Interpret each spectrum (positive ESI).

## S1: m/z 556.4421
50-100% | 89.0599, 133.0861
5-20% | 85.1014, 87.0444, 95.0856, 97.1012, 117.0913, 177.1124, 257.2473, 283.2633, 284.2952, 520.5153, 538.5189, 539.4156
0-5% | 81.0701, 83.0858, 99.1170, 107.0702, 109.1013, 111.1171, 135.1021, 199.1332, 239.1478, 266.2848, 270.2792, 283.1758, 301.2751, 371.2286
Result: Tentatively Octaethylene glycol monododecyl ether, CCCCCCCCCCCCOCCOCCOCCOCCOCCOCCOCCOCCO or a related isomer (C28H58O9, [M+NH4]+). Likely class: Organooxygen compounds. Retention 10.9 min.
Peak formulas, by exact mass: 85.1014 C6H13+; 87.0444 C4H7O2+; 89.0599 C4H9O2+; 95.0856 C7H11+; 97.1012 C7H13+; 111.1171 C8H15+; 117.0913 C6H13O2+; 133.0861 C6H13O3+; 177.1124 C8H17O4+; 199.1332 C11H19O3+; 257.2473 C16H33O2+; 266.2848 C18H36N+; 283.2633 C18H35O2+; 284.2952 C18H38NO+; 539.4156 C28H59O9+ loss of NH3
Ranked candidates for C28H58O9 [M+NH4]+: Octaethylene glycol monododecyl ether, CCCCCCCCCCCCOCCOCCOCCOCCOCCOCCOCCOCCO, p=0.56; not listed, p=0.44

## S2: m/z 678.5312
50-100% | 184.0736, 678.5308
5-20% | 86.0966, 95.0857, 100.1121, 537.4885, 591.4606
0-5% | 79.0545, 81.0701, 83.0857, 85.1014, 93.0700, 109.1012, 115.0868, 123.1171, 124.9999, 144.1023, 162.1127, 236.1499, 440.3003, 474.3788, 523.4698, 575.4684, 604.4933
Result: Small ions: 100.1121 C6H14N+, 95.0857 C7H11+, 86.0966 C5H12N+, 81.0701 C6H9+. Retention 10.8 min.

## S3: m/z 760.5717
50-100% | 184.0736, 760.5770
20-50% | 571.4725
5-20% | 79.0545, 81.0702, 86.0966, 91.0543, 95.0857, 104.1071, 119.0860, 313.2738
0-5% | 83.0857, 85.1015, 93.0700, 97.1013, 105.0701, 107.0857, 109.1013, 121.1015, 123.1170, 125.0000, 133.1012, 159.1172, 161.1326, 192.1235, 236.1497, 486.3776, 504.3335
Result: Small ions: 119.0860 C9H11+, 109.1013 C8H13+, 105.0701 C8H9+, 104.1071 C5H14NO+, 95.0857 C7H11+, 93.0700 C7H9+, 91.0543 C7H7+, 86.0966 C5H12N+, 85.1015 C6H13+, 81.0702 C6H9+, 79.0545 C6H7+. Possible markers: 104.1071 (choline), 91.0543 (benzyl or tropylium). Retention 10.9 min.

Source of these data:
Mass spectrometer: Q Exactive
Run type: blank
Project: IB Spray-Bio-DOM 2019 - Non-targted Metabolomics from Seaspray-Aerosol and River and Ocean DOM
